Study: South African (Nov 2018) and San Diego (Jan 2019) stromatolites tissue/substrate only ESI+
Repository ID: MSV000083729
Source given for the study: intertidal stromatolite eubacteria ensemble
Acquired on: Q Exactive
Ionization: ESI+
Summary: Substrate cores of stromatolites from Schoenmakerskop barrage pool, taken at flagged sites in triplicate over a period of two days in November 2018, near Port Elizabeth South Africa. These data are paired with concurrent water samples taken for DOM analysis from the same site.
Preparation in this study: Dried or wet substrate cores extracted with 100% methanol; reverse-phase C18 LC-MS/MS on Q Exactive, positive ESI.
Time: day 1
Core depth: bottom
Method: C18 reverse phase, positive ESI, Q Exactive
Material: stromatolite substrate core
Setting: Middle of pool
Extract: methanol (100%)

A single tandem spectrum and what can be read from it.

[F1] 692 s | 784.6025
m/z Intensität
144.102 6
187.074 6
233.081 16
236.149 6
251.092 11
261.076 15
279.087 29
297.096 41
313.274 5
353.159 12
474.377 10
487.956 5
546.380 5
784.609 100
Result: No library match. No formula scored well. Low-mass fragments fit 144.102 C7H14NO2+.
